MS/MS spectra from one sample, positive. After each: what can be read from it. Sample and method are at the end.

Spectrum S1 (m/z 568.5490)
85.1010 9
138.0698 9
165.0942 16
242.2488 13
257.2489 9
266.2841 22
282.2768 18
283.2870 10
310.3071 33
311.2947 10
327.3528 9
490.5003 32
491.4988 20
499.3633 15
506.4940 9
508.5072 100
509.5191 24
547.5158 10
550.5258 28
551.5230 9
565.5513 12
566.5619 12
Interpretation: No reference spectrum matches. Formula: undetermined. Neutral losses: C6H6 to 490.5003. Fragments with one fitting formula: 85.1010 C6H13+. Eluted at 594 s.

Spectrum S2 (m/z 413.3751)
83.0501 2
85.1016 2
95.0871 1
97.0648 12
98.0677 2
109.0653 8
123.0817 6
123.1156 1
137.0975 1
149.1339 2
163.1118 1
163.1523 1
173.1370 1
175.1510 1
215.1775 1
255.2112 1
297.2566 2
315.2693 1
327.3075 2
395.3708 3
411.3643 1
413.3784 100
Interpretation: Likely formula C29H48O ([M+H]+, ion C29H49O+). A better scan would help confirm this. Eluted at 595 s.
Ranked candidates for C29H48O [M+H]+: CC(C)CCCC(C)C1CCC2C3C(CCC12C)C1(C)CCC(=O)C=C1CC3(C)C: 8%; CCC1CC2=CC(=O)CCC2(C)C2CCC3(C)C(C(C)CCCC(C)C)CCC3C12: 7%; CC(C)C(C)CCC(C)C1CCC2C3C(C)CC4=CC(=O)CCC4(C)C3CCC12C: 4%; not listed: 81%

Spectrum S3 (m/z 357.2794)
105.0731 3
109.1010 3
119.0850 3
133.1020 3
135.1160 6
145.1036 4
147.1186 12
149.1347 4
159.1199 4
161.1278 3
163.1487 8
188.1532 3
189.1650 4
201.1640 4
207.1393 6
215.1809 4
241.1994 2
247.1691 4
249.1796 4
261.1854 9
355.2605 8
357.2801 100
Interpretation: Composition C24H37O2+; not identified further. Eluted at 597 s.

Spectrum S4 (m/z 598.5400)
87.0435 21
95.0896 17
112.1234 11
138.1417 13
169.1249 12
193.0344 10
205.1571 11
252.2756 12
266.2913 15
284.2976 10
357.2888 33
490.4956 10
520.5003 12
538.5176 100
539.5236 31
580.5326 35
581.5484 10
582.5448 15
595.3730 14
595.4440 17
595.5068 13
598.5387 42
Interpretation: Ion formula probably C36H72NO5+. Eluted at 598 s.

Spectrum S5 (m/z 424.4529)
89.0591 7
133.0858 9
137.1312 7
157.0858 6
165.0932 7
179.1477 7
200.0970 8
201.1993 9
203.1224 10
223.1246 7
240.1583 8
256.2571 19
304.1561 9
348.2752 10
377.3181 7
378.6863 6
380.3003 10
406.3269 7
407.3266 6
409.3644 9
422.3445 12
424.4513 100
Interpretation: Ion formula probably C28H58NO+. A better scan would help confirm this. Eluted at 598 s.

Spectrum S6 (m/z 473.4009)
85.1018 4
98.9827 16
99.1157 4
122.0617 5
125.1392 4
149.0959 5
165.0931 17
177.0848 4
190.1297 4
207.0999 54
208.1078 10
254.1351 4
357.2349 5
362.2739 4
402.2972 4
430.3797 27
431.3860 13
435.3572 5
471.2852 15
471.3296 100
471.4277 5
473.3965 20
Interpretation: Composition C31H53O3+; not identified further. A better scan would help confirm this. Eluted at 601 s.

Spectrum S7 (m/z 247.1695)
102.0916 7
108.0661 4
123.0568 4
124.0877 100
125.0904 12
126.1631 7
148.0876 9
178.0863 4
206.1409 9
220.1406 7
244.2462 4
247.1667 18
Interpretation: Ion formula probably C16H23O2+. A better scan would help confirm this. Eluted at 608 s.

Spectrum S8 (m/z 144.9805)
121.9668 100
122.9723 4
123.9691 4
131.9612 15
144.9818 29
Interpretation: Reads as inorganic or metal-containing ion. Eluted at 610 s.

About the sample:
Organism or sample type: Homo sapiens
Acquired on: maXis impact HD
Sample: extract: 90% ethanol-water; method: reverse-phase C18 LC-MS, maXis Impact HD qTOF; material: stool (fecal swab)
Title: American Gut Phase 1 - Metabolomics
